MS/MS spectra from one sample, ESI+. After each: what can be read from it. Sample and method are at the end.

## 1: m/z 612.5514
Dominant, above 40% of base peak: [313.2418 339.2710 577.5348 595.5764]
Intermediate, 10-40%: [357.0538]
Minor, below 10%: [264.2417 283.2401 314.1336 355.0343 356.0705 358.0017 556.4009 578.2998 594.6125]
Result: Ion formula C37H74NO5+; adduct and structure open. A better scan would help confirm this. Some main peaks are unassigned, so the spectrum may be mixed. tR 3200 s.

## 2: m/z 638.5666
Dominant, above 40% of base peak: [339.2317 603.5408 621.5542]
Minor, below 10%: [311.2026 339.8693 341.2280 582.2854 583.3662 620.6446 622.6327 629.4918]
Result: Best ion formula, uncertain: C39H76NO5+. A better scan would help confirm this. Some main peaks are unassigned, so the spectrum may be mixed. tR 3215 s.

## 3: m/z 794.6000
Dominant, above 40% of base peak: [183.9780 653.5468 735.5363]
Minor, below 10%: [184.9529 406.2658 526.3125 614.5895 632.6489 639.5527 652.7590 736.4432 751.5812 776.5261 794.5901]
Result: Best ion formula, uncertain: C46H85NO7P+. Class: Glycerophospholipids. A better scan would help confirm this. Confidence 0.80. tR 3165 s.

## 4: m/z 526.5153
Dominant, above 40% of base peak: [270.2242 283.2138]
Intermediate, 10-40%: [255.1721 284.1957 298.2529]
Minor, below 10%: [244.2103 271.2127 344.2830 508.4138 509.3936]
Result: Ion formula C33H68NO3+; adduct and structure open. A better scan would help confirm this. tR 3219 s.

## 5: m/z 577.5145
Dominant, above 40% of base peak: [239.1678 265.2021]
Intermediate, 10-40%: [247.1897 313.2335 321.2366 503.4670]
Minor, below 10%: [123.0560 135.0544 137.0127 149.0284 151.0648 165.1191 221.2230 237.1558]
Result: Ion formula C37H69O4+; adduct and structure open. A better scan would help confirm this. tR 3218 s.

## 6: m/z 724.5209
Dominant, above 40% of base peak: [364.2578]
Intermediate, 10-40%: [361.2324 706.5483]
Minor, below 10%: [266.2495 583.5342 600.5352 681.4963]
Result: Best ion formula, uncertain: C41H75NO7P+. Class: Glycerophospholipids. Confidence 0.88. tR 3153 s.

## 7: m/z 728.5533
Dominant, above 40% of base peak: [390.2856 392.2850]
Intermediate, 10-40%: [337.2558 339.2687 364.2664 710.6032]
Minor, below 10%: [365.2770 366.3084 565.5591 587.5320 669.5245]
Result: Best ion formula, uncertain: C41H79NO7P+. tR 3103 s.

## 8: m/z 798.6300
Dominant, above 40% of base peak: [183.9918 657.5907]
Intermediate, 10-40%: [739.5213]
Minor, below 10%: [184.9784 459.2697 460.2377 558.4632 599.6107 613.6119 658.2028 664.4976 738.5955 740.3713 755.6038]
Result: Best ion formula, uncertain: C46H89NO7P+. A better scan would help confirm this. tR 3177 s.

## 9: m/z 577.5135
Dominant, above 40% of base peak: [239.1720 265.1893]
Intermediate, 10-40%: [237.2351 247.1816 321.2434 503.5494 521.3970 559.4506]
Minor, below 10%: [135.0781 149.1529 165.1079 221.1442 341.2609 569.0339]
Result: Best ion formula, uncertain: C37H69O4+. A better scan would help confirm this. tR 3161 s.

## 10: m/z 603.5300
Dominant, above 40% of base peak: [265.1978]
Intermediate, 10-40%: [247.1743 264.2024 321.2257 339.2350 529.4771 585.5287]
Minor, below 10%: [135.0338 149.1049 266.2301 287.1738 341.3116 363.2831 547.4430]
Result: Best ion formula, uncertain: C39H71O4+. A better scan would help confirm this. tR 3224 s.

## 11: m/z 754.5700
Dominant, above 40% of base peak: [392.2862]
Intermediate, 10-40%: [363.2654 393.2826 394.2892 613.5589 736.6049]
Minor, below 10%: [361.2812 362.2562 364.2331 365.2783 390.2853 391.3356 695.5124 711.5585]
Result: Best ion formula, uncertain: C43H81NO7P+. A better scan would help confirm this. tR 3181 s.

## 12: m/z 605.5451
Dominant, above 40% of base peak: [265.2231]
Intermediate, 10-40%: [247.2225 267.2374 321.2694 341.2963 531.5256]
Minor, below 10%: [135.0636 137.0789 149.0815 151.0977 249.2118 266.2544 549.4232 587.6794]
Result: Best ion formula, uncertain: C39H73O4+. A better scan would help confirm this. tR 3152 s.

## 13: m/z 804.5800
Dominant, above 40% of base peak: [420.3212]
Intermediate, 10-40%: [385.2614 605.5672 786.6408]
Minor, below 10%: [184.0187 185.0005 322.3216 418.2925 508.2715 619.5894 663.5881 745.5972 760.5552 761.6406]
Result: Ion formula C47H83NO7P+; adduct and structure open. Class: Glycerophospholipids. A better scan would help confirm this. Confidence 0.97. tR 3154 s.

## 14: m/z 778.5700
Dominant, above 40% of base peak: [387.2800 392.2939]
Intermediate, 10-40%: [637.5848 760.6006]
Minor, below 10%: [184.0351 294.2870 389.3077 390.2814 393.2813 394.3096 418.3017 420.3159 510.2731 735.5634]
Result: Ion formula C45H81NO7P+; adduct and structure open. A better scan would help confirm this. tR 3164 s.

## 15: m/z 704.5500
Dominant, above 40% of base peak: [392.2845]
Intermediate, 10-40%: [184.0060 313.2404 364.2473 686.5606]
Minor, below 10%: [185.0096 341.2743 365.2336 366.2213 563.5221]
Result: Best ion formula, uncertain: C39H79NO7P+. A better scan would help confirm this. Some main peaks are unassigned, so the spectrum may be mixed. tR 3221 s.

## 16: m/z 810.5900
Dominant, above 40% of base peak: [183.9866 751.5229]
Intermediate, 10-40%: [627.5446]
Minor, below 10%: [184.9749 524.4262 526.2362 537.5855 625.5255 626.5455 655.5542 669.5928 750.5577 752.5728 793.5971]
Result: Best ion formula, uncertain: C46H85NO8P+. A better scan would help confirm this. tR 3110 s.

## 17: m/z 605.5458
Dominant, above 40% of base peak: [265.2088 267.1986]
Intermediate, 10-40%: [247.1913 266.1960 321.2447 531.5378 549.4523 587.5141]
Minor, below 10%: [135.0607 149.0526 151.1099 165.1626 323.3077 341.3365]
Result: Ion formula C39H73O4+; adduct and structure open. A better scan would help confirm this. tR 3214 s.

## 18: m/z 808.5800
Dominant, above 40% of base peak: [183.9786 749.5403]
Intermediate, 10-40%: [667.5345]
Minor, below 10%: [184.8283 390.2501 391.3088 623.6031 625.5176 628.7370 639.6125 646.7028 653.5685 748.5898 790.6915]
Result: A weak lead: PC 38:5, C46H82NO8P, [M+H]+. A better scan would help confirm this. Confidence 0.63. tR 3102 s.

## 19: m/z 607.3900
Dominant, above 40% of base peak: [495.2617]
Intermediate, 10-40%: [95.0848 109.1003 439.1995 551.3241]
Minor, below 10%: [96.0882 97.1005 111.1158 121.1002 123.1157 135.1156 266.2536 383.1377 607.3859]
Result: Peaks explained: 551.3241 C34H48O4P+, 495.2617 C30H40O4P+, 439.1995 C26H32O4P+, 95.0848 C7H11+. Likely formula C38H55O4P ([M+H]+, ion C38H56O4P+). Confidence 0.81. tR 3147 s.
Structure candidates for C38H55O4P [M+H]+, most likely first: CC(C)(C)c1ccc(OP(=O)(Oc2ccc(C(C)(C)C)cc2C(C)(C)C)Oc2ccc(C(C)(C)C)cc2C(C)(C)C)cc1 (in silico) (0.15); (2-tert-butylphenyl) bis(2,4-ditert-butylphenyl) phosphate, CC(C)(C)c1ccc(OP(=O)(Oc2ccccc2C(C)(C)C)Oc2ccc(C(C)(C)C)cc2C(C)(C)C)c(C(C)(C)C)c1 (0.06); other (0.79)

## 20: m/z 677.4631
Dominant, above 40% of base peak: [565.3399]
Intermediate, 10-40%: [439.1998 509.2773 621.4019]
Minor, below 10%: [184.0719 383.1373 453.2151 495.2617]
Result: Assigned ions: 565.3399 C35H50O4P+, 509.2773 C31H42O4P+, 439.1998 C26H32O4P+. Best ion formula, uncertain: C43H66O4P+. Confidence 0.52. tR 3147 s.

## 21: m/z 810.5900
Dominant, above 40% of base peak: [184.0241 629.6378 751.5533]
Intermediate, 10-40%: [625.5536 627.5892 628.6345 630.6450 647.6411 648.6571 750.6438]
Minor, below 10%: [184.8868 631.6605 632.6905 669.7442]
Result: Best ion formula, uncertain: C46H85NO8P+. A better scan would help confirm this. tR 3178 s.

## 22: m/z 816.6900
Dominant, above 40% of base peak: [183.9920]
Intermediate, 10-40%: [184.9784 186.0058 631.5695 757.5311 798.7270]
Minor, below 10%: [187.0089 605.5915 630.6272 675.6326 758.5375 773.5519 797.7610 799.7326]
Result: Best ion formula, uncertain: C51H92NO6+. What was isolated is the M+2 isotope of that ion. tR 3225 s.

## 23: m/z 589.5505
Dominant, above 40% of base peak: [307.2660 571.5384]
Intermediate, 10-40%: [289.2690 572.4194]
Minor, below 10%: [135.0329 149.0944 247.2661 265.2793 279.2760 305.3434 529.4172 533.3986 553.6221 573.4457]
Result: Ion formula C39H73O3+; adduct and structure open. A better scan would help confirm this. tR 3201 s.

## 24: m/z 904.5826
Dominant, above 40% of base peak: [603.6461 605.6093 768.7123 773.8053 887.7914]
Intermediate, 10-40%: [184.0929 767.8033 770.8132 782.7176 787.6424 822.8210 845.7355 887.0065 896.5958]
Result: Best ion formula, uncertain: C47H87NO13P+. Some main peaks are unassigned, so the spectrum may be mixed. tR 3198 s.

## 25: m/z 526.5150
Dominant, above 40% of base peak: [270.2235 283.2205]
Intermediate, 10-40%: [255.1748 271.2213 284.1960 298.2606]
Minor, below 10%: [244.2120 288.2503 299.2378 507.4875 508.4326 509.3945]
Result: Ion formula C33H68NO3+; adduct and structure open. A better scan would help confirm this. tR 3158 s.

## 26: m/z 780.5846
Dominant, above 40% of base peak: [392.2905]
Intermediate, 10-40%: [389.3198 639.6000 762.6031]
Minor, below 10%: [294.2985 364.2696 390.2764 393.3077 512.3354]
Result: Best ion formula, uncertain: C45H83NO7P+. Confidence 0.82. tR 3130 s.

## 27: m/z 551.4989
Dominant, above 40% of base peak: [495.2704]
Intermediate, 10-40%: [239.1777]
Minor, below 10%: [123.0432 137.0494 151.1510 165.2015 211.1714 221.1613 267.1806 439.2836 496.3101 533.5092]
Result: Ion formula C35H67O4+; adduct and structure open. A better scan would help confirm this. tR 3216 s.

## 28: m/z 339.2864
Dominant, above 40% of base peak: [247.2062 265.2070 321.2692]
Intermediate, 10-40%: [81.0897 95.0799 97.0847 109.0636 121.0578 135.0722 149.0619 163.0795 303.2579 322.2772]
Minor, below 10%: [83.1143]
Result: Best ion formula, uncertain: C21H39O3+. A better scan would help confirm this. Some main peaks are unassigned, so the spectrum may be mixed. tR 3209 s.

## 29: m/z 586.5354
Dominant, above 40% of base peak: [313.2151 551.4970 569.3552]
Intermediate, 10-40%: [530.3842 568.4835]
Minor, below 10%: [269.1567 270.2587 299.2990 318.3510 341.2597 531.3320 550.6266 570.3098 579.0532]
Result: Best ion formula, uncertain: C35H72NO5+. tR 3228 s.

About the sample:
Organism or sample type: Homo sapiens
Mass spectrometer: LTQ Orbitrap Velos
Preparation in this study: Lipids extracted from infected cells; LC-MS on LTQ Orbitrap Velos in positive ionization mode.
This injection: treatment: mock infection; strain: 2B4; material: cells; method: lipidomics, positive ionization, LTQ Orbitrap Velos; time: 12 h post-infection; dose: MOI 5
Title: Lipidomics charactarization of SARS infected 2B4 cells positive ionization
Tags: proteomics
Repository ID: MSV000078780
